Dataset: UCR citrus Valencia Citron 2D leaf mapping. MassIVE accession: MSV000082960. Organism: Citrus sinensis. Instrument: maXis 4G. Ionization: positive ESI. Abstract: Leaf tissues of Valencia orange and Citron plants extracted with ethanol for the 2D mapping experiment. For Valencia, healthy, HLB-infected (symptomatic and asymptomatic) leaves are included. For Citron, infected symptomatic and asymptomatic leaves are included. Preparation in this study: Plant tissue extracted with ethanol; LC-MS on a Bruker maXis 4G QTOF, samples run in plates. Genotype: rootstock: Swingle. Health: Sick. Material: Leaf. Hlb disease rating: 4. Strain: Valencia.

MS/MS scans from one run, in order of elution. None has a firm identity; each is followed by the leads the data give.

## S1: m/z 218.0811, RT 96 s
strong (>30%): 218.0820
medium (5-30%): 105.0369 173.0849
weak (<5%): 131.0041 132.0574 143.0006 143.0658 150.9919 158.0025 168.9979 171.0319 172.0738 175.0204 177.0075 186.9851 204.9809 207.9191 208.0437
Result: The ion is C12H12NO3+. A better scan would help confirm this.

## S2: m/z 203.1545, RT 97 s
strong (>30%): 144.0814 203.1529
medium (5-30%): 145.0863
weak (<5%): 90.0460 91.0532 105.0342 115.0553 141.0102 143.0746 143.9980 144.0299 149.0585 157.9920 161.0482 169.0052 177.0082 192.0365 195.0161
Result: Formula candidates: C13H19N2+ (score 0.35, explains 31%). Precursor loses C3H9N to 144.0814. Fragments with one fitting formula: 144.0814 C10H10N+.

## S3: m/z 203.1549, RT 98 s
strong (>30%): 144.0813 [C10H10N+] 203.1543 [C13H19N2+ precursor]
medium (5-30%): 115.0542 [C9H7+] 143.8187 145.0857
weak (<5%): 117.0519 117.0715 161.0626 177.0545 184.0091 189.0717 193.0709
Result: Ion C13H19N2+, likely [M+H]+ of C13H18N2; structure open. Class: Indoles and derivatives. A better scan would help confirm this.

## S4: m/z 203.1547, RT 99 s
strong (>30%): 144.0803 [C10H10N+] 203.1558 [C13H19N2+ precursor]
medium (5-30%): 115.0542 [C9H7+] 127.0400 145.0840 159.0469 187.0749
weak (<5%): 119.0860 [C9H11+] 132.9584 143.0714 145.0649 147.0904 158.9966 187.1093
Result: Ion C13H19N2+, likely [M+H]+ of C13H18N2; structure open. A better scan would help confirm this.

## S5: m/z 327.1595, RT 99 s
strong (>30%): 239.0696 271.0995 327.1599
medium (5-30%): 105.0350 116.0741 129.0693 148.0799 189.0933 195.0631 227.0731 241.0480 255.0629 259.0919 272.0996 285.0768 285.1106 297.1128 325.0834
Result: Ion C20H23O4+, likely [M+H]+ of C20H22O4; structure open.

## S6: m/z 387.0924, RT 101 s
strong (>30%): 177.0549 [C10H9O3+]
medium (5-30%): 145.0289 [C9H5O2+] 178.0570
weak (<5%): 87.0110 117.0327 [C8H5O+] 146.0365 147.0461 149.0611 155.0644 173.0801 179.0663 181.0540 227.0907 241.0910 273.1221
Result: Tentatively O-Feruloylgalactaric acid, COc1cc(C=CC(=O)OC(C(=O)O)C(O)C(O)C(O)C(=O)O)ccc1O (C16H18O11, [M+H]+).
Ranked candidates for C16H18O11 [M+H]+: 0.50 O-Feruloylgalactaric acid, COc1cc(C=CC(=O)OC(C(=O)O)C(O)C(O)C(O)C(=O)O)ccc1O | 0.50 something else

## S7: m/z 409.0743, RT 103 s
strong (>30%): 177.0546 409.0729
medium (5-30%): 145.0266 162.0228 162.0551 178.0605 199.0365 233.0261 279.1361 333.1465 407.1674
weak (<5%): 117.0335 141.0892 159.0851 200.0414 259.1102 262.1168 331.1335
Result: Ion formula probably C16H18NaO11+. A better scan would help confirm this.

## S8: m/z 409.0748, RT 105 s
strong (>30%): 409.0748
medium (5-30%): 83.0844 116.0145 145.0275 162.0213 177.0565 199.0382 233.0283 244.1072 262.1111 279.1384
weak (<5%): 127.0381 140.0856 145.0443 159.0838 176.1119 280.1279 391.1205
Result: Ion formula probably C16H18NaO11+. A better scan would help confirm this.

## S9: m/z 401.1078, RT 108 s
strong (>30%): 177.0546 [C10H9O3+]
medium (5-30%): 145.0273 178.0589
weak (<5%): 117.0343 127.0447 146.0367 147.0463 149.0606 [C9H9O2+] 177.0013 178.0355 179.0575 180.9394 229.0897 237.0298 249.0572 291.1432 291.1904 401.1069 [C17H21O11+ precursor]
Result: Ion C17H21O11+, likely [M+H]+ of C17H20O11; structure open. Another ion of the same compound would help confirm this.

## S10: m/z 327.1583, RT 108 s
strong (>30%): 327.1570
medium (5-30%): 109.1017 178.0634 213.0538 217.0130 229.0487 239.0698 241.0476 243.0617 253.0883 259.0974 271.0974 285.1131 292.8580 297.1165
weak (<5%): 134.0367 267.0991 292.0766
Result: Formula candidates: C20H23O4+ (score 0.20, explains 40%). Fragments with one fitting formula: 109.1017 C8H13+.

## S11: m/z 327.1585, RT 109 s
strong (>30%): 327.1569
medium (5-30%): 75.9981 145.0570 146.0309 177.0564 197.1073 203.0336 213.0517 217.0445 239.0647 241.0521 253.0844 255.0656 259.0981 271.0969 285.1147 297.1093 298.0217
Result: Precursor loses C4H8 to 271.0969.

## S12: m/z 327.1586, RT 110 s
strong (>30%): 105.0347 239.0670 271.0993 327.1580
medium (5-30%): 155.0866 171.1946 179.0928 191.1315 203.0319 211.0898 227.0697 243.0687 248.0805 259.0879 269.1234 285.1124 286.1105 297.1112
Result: Ion formula probably C20H23O4+. A better scan would help confirm this.

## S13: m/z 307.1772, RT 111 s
strong (>30%): 145.0277 177.0550 307.1797
medium (5-30%): 114.1007
weak (<5%): 117.0332 119.0859 131.1306 146.9977 165.0091 177.0072 178.0544 204.0791 205.0510 209.1118 243.0851 248.1332 290.1466 297.0851
Result: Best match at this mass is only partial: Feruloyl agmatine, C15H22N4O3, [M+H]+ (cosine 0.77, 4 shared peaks). Formula candidates: C15H23N4O3+ (score 0.26, explains 55%).

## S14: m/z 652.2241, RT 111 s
strong (>30%): 652.2246 [C30H38NO15+ precursor]
medium (5-30%): 203.0719 217.0565 [C5H13O9+] 247.0586 264.0840 287.0919 [C16H15O5+] 337.1056 348.1074 [C17H18NO7+] 365.1058 366.1142 382.1262 [C18H22O9+•] 400.1461 [C14H26NO12+] 406.1300 466.1494 [C22H26O11+•] 484.1561 502.1709 [C25H28NO10+] 520.1899 532.1744
Result: Ion C30H38NO15+, likely [M+H]+ of C30H37NO15; structure open. A better scan would help confirm this.

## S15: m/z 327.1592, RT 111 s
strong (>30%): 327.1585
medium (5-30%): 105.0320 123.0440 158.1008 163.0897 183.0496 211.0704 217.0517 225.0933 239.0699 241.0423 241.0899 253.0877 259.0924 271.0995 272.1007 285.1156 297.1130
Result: Ion C20H23O4+, likely [M+H]+ of C20H22O4; structure open.

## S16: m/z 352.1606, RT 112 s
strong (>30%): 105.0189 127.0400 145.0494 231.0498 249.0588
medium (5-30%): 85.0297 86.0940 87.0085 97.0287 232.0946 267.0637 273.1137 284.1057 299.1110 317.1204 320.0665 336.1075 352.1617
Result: Ion formula probably C14H26NO9+. Another ion of the same compound would help confirm this.

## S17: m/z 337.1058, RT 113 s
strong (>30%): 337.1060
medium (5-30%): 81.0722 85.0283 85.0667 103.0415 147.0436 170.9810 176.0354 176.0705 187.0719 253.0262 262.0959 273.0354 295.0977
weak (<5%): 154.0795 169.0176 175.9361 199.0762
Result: Ion formula probably C18H18NaO5+. A better scan would help confirm this.

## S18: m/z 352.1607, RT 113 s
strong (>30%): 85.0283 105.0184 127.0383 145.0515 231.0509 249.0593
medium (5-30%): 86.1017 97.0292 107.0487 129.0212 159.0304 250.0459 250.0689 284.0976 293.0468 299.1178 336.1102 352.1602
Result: The ion is C14H26NO9+. A better scan would help confirm this.

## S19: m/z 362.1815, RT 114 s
strong (>30%): 205.1225 [C13H17O2+] 223.1336 [C13H19O3+]
medium (5-30%): 111.0459 123.1160 [C9H15+] 125.0591 [C7H9O2+] 145.0636 149.0601 [C9H9O2+] 159.1187 163.0748 [C10H11O2+] 167.0694 177.1290 187.1116 [C13H15O+] 198.1182 206.1255 224.1363 309.1351 327.1415
weak (<5%): 95.0875
Result: Ion formula probably C16H28NO8+. A better scan would help confirm this.

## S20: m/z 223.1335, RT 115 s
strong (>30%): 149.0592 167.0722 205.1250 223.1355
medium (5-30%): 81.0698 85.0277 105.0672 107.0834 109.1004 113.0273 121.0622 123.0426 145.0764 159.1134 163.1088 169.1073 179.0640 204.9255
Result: The ion is C13H19O3+.

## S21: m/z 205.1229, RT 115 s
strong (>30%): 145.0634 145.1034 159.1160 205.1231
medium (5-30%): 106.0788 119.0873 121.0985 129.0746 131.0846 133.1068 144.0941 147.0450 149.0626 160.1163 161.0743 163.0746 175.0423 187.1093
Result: The ion is C13H17O2+. A better scan would help confirm this.

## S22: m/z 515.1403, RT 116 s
strong (>30%): 217.0506 [C12H9O4+] 353.0877 [C16H17O9+]
medium (5-30%): 85.0286 [C4H5O2+] 145.0498 [C6H9O4+] 177.0500 191.0355 218.0548 219.0615 229.0502 [C13H9O4+] 245.0470 247.0604 [C13H11O5+] 275.0556 [C14H11O6+] 293.0665 [C14H13O7+] 305.0677 335.0746 354.0896 371.1002
weak (<5%): 189.0531
Result: Ion C22H27O14+, likely [M+H]+ of C22H26O14; structure open.

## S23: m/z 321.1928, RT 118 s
strong (>30%): 177.0551 [C10H9O3+] 321.1923 [C16H25N4O3+ precursor]
medium (5-30%): 117.0360 128.1171 145.0289 [C9H5O2+] 178.0585 248.1265 [C12H16N4O2+•]
weak (<5%): 114.1044 129.1058 146.0314 146.1448 149.0581 181.8699 207.0663 247.1428 265.1520 281.0869 304.1679
Result: Ion C16H25N4O3+, likely [M+H]+ of C16H24N4O3; structure open. A better scan would help confirm this.
Ranked candidates for C16H24N4O3 [M+H]+: 0.16 COc1cc(C=CC(=O)NCCCCCNC(=N)N)ccc1O (in silico) | 0.84 something else

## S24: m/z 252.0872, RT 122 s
strong (>30%): 120.0811 [C8H10N+ phenylalanine immonium] 206.0813 [C11H12NO3+]
medium (5-30%): 118.0660 [C8H8N+] 128.0500 [C9H6N+] 146.0603 [C9H8NO+] 147.0631 188.0693 234.0776 252.0857 [C12H14NO5+ precursor]
weak (<5%): 121.0851 131.0508 142.0686 155.0405 166.0951 189.0703 193.0689 221.9941 233.1534
Result: [M+H]+ of C12H13NO5, probably n-carboxyacetyl-d-phenylalanine, O=C(O)CC(=O)NC(Cc1ccccc1)C(=O)O.
Ranked candidates for C12H13NO5 [M+H]+: 0.73 n-carboxyacetyl-d-phenylalanine, O=C(O)CC(=O)NC(Cc1ccccc1)C(=O)O | 0.27 something else

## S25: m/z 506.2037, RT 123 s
strong (>30%): 175.0404 177.0555 [C10H9O3+] 206.0792 207.0677 [C14H9NO+•] 252.0890 253.0898 [C19H11N+•] 326.1398 [C19H20NO4+] 488.1907 [C25H30NO9+]
medium (5-30%): 109.0284 [C6H5O2+] 120.0817 [C8H10N+] 133.0979 145.0242 160.0744 209.0794 327.1478 [C19H21NO4+•] 341.1411 [C23H19NO2+•] 489.1924 504.2189
Result: Ion C25H32NO10+, likely [M+H]+ of C25H31NO10; structure open. A better scan would help confirm this.
